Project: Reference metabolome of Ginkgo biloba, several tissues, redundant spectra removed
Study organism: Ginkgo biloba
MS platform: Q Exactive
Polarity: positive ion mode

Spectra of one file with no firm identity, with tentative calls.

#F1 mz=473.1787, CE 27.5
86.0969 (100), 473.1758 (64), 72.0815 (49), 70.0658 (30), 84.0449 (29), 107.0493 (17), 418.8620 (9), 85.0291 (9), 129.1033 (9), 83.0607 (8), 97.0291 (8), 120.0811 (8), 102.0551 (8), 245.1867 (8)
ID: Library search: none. No confident formula. Small ions: 120.0811 C8H10N+, 107.0493 C7H7O+, 102.0551 C4H8NO2+, 97.0291 C5H5O2+, 86.0969 C5H12N+, 84.0449 C4H6NO+, 83.0607 C4H7N2+.

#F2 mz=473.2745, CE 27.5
81.0704 (100, C6H9+), 95.0859 (85, C7H11+), 67.0549 (72, C5H7+), 93.0703 (52, C7H9+), 69.0707 (41, C5H9+), 109.1020 (40, C8H13+), 235.2066 (39, C16H27O+), 135.1176 (33, C10H15+), 107.0862 (32, C8H11+), 83.0862 (31, C6H11+), 121.1018 (30, C9H13+), 55.0551 (29, C4H7+), 339.2174 (27, C19H31O5+ (C5H10O4 lost)), 79.0553 (27, C6H7+)
ID: Best ion formula, uncertain: C24H41O9+.

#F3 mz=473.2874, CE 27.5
473.2870 (100, C26H42NaO6+ precursor), 217.0469 (22, C10H10NaO4+), 455.2394 (7), 279.2298 (7, C16H32NaO2+ (C10H10O4 lost)), 126.1581 (4), 202.8789 (4), 102.0481 (3), 75.0331 (3)
ID: Best ion formula, uncertain: C26H42NaO6+.

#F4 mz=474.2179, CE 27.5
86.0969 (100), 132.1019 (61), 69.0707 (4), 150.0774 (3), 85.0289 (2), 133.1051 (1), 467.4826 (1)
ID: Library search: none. Candidate ion formulas, none certain: C18H36NO13+ 0.70; C31H28N3O2+ 0.16. Small ions: 132.1019 C6H14NO2+, 86.0969 C5H12N+.

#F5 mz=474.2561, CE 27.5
72.0815 (100, C4H10N+), 86.0970 (24, C5H12N+), 229.1181 (17, C10H17N2O4+), 201.1236 (13, C9H17N2O3+), 84.0450 (13, C4H6NO+), 246.1440 (11), 84.0813 (10, C5H10N+), 70.0658 (10, C4H8N+), 147.0765 (9, C5H11N2O3+), 102.0553 (8, C4H8NO2+), 55.0550 (7, C4H7+), 129.1024 (6, C6H13N2O+), 157.0973 (5, C7H13N2O2+), 130.0500 (4, C5H8NO3+)
ID: Best ion formula, uncertain: C20H36N5O8+.

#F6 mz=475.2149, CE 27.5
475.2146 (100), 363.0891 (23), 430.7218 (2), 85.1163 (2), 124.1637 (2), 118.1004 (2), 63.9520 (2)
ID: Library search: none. Candidate ion formulas, none certain: C26H35O6S+ 0.08; C20H36NaO11+ 0.08.

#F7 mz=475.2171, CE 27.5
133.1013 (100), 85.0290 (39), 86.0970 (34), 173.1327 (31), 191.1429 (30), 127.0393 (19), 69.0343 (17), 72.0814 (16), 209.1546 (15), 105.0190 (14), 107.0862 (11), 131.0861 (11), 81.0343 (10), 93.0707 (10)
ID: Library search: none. No confident formula. Small ions: 173.1327 C13H17+, 133.1013 C10H13+, 131.0861 C10H11+, 127.0393 C6H7O3+, 86.0970 C5H12N+, 85.0290 C4H5O2+.

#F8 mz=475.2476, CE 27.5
161.0596 (100, C10H9O2+), 57.0707 (11, C4H9+), 475.2490 (11, C30H35O5+ precursor), 187.0761 (11, C12H11O2+), 159.0810 (7, C11H11O+), 231.1386 (5, C15H19O2+), 85.0655 (5, C5H9O+), 230.1303 (5), 245.1201 (4), 408.3428 (3), 91.9243 (2), 145.0648 (2), 72.9821 (2), 131.0867 (2)
ID: Best ion formula, uncertain: C30H35O5+.
Candidates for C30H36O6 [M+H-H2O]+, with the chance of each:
C=C1CCC2C(C)(COC(=O)C=Cc3cccc(OC)c3)C(O)CCC2(C)C1C=CC1=CCOC1=O, p=0.11
not listed, p=0.89

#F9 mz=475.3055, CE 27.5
177.0546 (100, C10H9O3+), 194.1152 (31), 145.0283 (29, C9H5O2+), 186.0547 (29), 117.0336 (15, C8H5O+), 89.0394 (9, C7H5+), 158.0606 (6), 149.0604 (5, C9H9O2+), 121.0287 (5, C7H5O2+), 91.0550 (3), 135.0444 (3), 256.1042 (2), 251.0489 (2), 287.9160 (2)
ID: Tentatively COc1cc(C=CC(=O)OCCCCCCCCC=CCCCCCCCC(=O)O)ccc1O or a related isomer (C28H42O6, [M+H]+).
Candidates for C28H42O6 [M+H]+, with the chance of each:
COc1cc(C=CC(=O)OCCCCCCCCC=CCCCCCCCC(=O)O)ccc1O, p=0.23
COC(=O)C=CCCCCCCCCCCCCCCOC(=O)C=Cc1ccc(O)c(OC)c1, p=0.12
CCCCCCC(CC=CCCCCCCCC(=O)O)OC(=O)C=Cc1ccc(O)c(OC)c1, p=0.07
not listed, p=0.58

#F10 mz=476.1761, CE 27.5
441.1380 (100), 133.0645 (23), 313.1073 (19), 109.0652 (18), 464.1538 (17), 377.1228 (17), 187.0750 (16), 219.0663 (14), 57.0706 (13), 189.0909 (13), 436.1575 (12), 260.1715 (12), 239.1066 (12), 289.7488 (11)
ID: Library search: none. No confident formula. Small ions: 133.0645 C9H9O+, 109.0652 C7H9O+.

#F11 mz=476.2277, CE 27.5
153.0545 (100, C8H9O3+), 167.0334 (93, C8H7O4+), 411.1786 (69), 249.1489 (42, C15H21O3+), 57.0706 (37, C4H9+), 429.1902 (25, C24H29O7+ (CH5NO lost)), 119.0493 (18, C8H7O+), 147.0444 (18, C9H7O2+), 85.0655 (17, C5H9O+), 247.2983 (16), 91.0548 (16, C7H7+), 123.1585 (14), 317.2545 (14), 108.8966 (11)
ID: Best ion formula, uncertain: C25H34NO8+.

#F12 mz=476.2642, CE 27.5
476.2646 (100, C26H38NO7+ precursor), 147.0802 (52, C10H11O+), 251.1423 (45), 149.0958 (41, C10H13O+), 133.1011 (39, C10H13+), 105.0703 (27, C8H9+), 161.0960 (27, C11H13O+), 91.0548 (17, C7H7+), 131.0856 (16, C10H11+), 119.0856 (16, C9H11+), 85.0289 (13, C4H5O2+), 58.0658 (12, C3H8N+), 296.2004 (11, C20H26NO+ (C6H12O6 lost)), 117.0698 (10, C9H9+)
ID: Best ion formula, uncertain: C26H38NO7+.

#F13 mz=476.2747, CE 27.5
433.2325 (100, C19H39NaO7P+ (C2H5N lost)), 476.2739 (38, C21H44NNaO7P+ precursor), 415.2231 (21, C19H37NaO6P+ (C2H7NO lost)), 57.0707 (20, C4H9+), 313.2756 (17), 120.9665 (17), 316.0663 (9), 326.7296 (9), 71.0861 (8, C5H11+), 75.9720 (7), 79.0943 (7)
ID: Tentatively the lipid LPE 16:0 (C21H44NO7P, [M+Na]+).

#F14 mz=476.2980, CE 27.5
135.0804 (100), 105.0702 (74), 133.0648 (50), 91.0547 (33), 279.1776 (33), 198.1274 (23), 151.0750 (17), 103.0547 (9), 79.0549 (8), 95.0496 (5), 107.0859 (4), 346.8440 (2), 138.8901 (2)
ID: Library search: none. No confident formula. Small ions: 135.0804 C9H11O+, 105.0702 C8H9+, 103.0547 C8H7+, 91.0547 C7H7+.

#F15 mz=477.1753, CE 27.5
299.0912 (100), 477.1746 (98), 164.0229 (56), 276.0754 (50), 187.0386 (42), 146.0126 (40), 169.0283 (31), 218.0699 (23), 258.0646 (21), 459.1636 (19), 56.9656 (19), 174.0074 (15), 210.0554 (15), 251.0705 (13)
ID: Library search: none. No confident formula.

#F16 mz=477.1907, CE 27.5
107.0495 (100, C7H7O+), 255.1014 (72, C16H15O3+), 223.0751 (21, C15H11O2+), 195.0802 (19, C14H11O+), 179.0706 (12, C10H11O3+), 237.0905 (9, C16H13O2+), 161.0599 (8, C10H9O2+), 177.0701 (7, C14H9+), 167.0854 (6, C13H11+), 119.0493 (6, C8H7O+), 137.0600 (6, C8H9O2+), 194.0725 (6), 147.0443 (6, C9H7O2+), 205.0661 (5)
ID: Best ion formula, uncertain: C28H29O7+.

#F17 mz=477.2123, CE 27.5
137.0596 (100, C8H9O2+), 85.0290 (28, C4H5O2+), 151.0755 (25, C9H11O2+), 71.0499 (22, C4H7O+), 175.0764 (18, C11H11O2+), 107.0497 (12, C7H7O+), 189.0912 (11, C12H13O2+), 177.0557 (10, C10H9O3+), 305.1194 (9), 122.0371 (8), 367.1557 (8), 163.0758 (8, C10H11O2+), 191.0696 (7, C11H11O3+), 57.0343 (6, C3H5O+)
ID: Likely formula C25H32O9 ([M+H]+, ion C25H33O9+).

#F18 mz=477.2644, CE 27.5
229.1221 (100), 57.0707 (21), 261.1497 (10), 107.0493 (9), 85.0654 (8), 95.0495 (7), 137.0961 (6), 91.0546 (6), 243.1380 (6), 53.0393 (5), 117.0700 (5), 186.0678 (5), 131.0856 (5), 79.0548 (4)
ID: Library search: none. Candidate ion formulas, none certain: C30H37O5+ 0.71. Under C30H37O5+: peaks explained: 261.1497 C16H21O3+, 243.1380 C16H19O2+, 229.1221 C15H17O2+, 137.0961 C9H13O+, 131.0856 C10H11+, 117.0700 C9H9+, 107.0493 C7H7O+, 95.0495 C6H7O+, 91.0546 C7H7+, 85.0654 C5H9O+, 79.0548 C6H7+, 57.0707 C4H9+, 53.0393 C4H5+.

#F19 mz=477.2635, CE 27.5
57.0707 (100, C4H9+), 231.1385 (59, C15H19O2+), 477.2601 (44, C30H37O5+ precursor), 325.1438 (42, C20H21O4+ (C10H16O lost)), 327.1593 (39, C20H23O4+ (C10H14O lost)), 91.0548 (39, C7H7+), 125.1235 (33), 234.9448 (33), 346.1218 (32), 85.0652 (32, C5H9O+), 119.0863 (30, C9H11+), 100.0275 (28)
ID: Best ion formula, uncertain: C30H37O5+.
Candidates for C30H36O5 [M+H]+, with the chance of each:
Calofloride, CCC(C)C(=O)C1=C(O)C2=C(OC(=O)CC2c2ccccc2)C(CC=C(C)C)(CC=C(C)C)C1=O, p=0.12
not listed, p=0.88

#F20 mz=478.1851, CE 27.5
76.0222 (100, C2H6NS+), 179.0483 (74, C5H11N2O3S+), 162.0219 (43, C5H8NO3S+), 84.0449 (30, C4H6NO+), 81.0705 (30, C6H9+), 95.0861 (26, C7H11+), 308.0902 (24), 70.0657 (24, C4H8N+), 58.9958 (23, C2H3S+), 116.0169 (20, C4H6NOS+), 130.0501 (14, C5H8NO3+), 123.0806 (14, C8H11O+), 245.1176 (12, C15H17O3+), 93.0704 (10, C7H9+)
ID: Likely formula C19H31N3O9S ([M+H]+, ion C19H32N3O9S+). Class: Carboxylic acids and derivatives.

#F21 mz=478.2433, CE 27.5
153.0545 (100, C8H9O3+), 163.0388 (68, C9H7O3+), 195.0657 (44, C10H11O4+), 213.0754 (37, C10H13O5+), 395.1856 (32, C24H27O5+ (CH9NO3 lost)), 135.0442 (23, C8H7O2+), 107.0496 (19, C7H7O+), 57.0706 (9, C4H9+), 231.1388 (9, C15H19O2+), 145.1006 (8, C11H13+), 119.0496 (7, C8H7O+), 149.0598 (7, C9H9O2+), 69.0342 (7, C4H5O+), 121.0646 (6, C8H9O+)
ID: Best ion formula, uncertain: C25H36NO8+.

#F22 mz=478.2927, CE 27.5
306.2787 (100, C20H36NO+ (C3H9O6P lost)), 98.0605 (14, C5H8NO+), 67.0550 (12, C5H7+), 81.0704 (10, C6H9+), 69.0705 (9, C5H9+), 55.0550 (7, C4H7+), 95.0862 (6, C7H11+), 62.0608 (5, C2H8NO+), 79.0551 (3), 83.0864 (3), 202.1081 (3), 112.0764 (2), 307.2832 (2), 85.0530 (2)
ID: [M+H]+ of C23H44NO7P; probably GP-NAE 18:2, CCCCCC=CCC=CCCCCCCCC(=O)NCCOP(=O)(O)OCC(O)CO or a near isomer. Class: Glycerophospholipids.
Candidates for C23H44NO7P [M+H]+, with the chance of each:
GP-NAE 18:2, CCCCCC=CCC=CCCCCCCCC(=O)NCCOP(=O)(O)OCC(O)CO, p=0.73
not listed, p=0.27

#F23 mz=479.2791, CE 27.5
57.0707 (100, C4H9+), 107.0495 (91, C7H7O+), 83.0497 (70, C5H7O+), 377.2101 (66), 95.0495 (44, C6H7O+), 85.0654 (44, C5H9O+), 121.0649 (32, C8H9O+), 359.2001 (31, C25H27O2+ (C5H12O3 lost)), 79.0549 (25, C6H7+), 199.1123 (21, C14H15O+), 135.0810 (21, C9H11O+), 185.0970 (18, C13H13O+), 137.0967 (17, C9H13O+), 105.0707 (16, C8H9+)
ID: Best ion formula, uncertain: C30H39O5+.

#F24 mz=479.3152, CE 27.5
299.1999 (100), 83.0497 (85, C5H7O+), 109.1015 (52, C8H13+), 423.2536 (48, C27H35O4+ (C4H8 lost)), 55.0550 (35, C4H7+), 67.0549 (31, C5H7+), 83.0862 (29, C6H11+), 105.0702 (28, C8H9+), 119.0856 (28, C9H11+), 131.0856 (28, C10H11+), 91.0546 (25, C7H7+), 81.0705 (22, C6H9+), 245.1549 (22, C16H21O2+), 187.1485 (21, C14H19+)
ID: Best ion formula, uncertain: C31H43O4+.

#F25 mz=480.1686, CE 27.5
137.0596 (100, C8H9O2+), 119.0493 (100, C8H7O+), 91.0546 (65, C7H7+), 151.0754 (46, C9H11O2+), 161.0596 (36, C10H9O2+), 179.0702 (35, C10H11O3+), 147.0441 (29, C9H7O2+), 175.0748 (21, C11H11O2+), 162.0676 (19, C10H10O2+•), 309.1126 (18, C19H17O4+ (C4H13NO4S lost)), 205.0860 (15, C12H13O3+), 105.0337 (14, C7H5O+), 109.0651 (14, C7H9O+), 105.0703 (11, C8H9+)
ID: Best ion formula, uncertain: C23H30NO8S+.

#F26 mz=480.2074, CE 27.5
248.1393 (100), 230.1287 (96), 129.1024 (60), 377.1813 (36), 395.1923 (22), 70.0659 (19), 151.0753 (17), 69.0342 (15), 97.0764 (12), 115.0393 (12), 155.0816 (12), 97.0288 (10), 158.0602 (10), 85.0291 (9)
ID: Best ion formula, uncertain: C20H34NO12+.

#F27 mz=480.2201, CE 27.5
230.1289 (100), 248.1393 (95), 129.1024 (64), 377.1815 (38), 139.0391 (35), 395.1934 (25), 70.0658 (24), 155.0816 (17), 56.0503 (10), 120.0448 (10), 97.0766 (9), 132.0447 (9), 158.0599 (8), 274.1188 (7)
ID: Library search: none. No confident formula. Small ions: 158.0599 C10H8NO+, 155.0816 C7H11N2O2+, 139.0391 C7H7O3+, 129.1024 C6H13N2O+, 97.0766 C5H9N2+.

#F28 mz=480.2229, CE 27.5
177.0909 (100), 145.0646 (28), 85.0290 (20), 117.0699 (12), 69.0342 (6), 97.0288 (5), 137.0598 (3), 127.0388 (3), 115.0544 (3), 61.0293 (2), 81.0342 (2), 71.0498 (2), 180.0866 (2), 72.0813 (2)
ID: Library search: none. Candidate ion formulas, none certain: C24H34NO9+ 0.81. The first would be C24H30O9 as [M+NH4]+. Under C24H34NO9+: fragment formulas: 177.0909 C11H13O2+, 145.0646 C10H9O+, 117.0699 C9H9+, 97.0288 C5H5O2+, 85.0290 C4H5O2+, 69.0342 C4H5O+.

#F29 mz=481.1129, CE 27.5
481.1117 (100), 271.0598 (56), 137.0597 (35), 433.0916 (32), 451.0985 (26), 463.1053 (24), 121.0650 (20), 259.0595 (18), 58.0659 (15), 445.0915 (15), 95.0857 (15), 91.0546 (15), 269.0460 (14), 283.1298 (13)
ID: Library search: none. No confident formula. Mass differences fit 2 H2O to 445.0915. Small ions: 121.0650 C8H9O+, 95.0857 C7H11+, 91.0546 C7H7+.
